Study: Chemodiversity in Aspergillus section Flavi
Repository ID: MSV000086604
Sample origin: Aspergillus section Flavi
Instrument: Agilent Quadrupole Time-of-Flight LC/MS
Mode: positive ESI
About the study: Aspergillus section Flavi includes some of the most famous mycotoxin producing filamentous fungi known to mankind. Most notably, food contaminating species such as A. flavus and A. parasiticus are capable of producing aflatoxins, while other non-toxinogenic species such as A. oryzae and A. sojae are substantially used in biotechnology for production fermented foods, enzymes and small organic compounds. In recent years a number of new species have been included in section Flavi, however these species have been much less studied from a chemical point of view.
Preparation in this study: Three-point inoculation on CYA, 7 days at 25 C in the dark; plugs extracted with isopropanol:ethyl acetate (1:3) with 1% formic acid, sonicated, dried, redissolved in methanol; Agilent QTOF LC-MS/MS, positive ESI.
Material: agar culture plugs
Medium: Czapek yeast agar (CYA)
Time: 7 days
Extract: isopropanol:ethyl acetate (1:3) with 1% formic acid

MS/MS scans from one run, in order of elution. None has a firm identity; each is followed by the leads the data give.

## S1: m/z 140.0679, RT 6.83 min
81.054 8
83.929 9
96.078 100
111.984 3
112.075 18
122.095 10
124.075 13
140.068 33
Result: Losses from the precursor: CO2 to 96.078. Ion formula probably C5H11NNaO2+.

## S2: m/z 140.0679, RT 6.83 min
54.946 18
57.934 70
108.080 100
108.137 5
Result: Ion formula probably C5H11NNaO2+. This scan alone may not settle the call.

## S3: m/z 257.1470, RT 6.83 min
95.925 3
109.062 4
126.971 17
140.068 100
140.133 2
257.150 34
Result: Fragments: 140.068 C5H11NNaO2+, 109.062 C5H10NaO+. Ion formula probably C10H22N2NaO4+. Likely class: Carboxylic acids and derivatives.

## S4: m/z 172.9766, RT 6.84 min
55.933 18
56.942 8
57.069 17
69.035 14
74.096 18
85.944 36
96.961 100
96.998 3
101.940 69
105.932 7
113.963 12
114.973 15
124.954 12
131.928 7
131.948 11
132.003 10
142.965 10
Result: Reads as inorganic or metal-containing ion.

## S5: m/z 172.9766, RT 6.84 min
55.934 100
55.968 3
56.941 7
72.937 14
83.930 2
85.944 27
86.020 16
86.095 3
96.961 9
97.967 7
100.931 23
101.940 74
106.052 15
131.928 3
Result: Reads as inorganic or metal-containing ion.

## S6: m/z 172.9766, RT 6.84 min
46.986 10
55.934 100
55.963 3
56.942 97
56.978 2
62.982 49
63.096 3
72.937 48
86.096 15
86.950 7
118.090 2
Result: Reads as inorganic or metal-containing ion.

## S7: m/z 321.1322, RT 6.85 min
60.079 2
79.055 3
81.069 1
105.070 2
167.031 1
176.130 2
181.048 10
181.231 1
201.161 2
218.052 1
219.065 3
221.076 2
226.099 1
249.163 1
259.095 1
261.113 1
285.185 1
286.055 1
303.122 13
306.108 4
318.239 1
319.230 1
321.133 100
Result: Losses from the precursor: H2O to 303.122. Ion formula probably C17H21O6+.

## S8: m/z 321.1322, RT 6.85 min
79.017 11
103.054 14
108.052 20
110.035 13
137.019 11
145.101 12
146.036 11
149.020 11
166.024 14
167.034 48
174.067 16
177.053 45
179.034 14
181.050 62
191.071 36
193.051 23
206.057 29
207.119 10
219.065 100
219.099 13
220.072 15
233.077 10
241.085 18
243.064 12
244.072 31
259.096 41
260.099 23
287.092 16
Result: Losses from the precursor: C6H8O6 to 145.101. C17H21O6+; most likely C17H20O6 as [M+H]+. No structure assigned.
Ranked candidates for C17H20O6 [M+H]+: Penithochromone C, COc1cc(O)c2c(=O)cc(CCCCCCC(=O)O)oc2c1 12% | COc1cc(OC)c2c(=O)cc(CCCCCC(=O)O)oc2c1 (in silico) 5% | none of these 83%
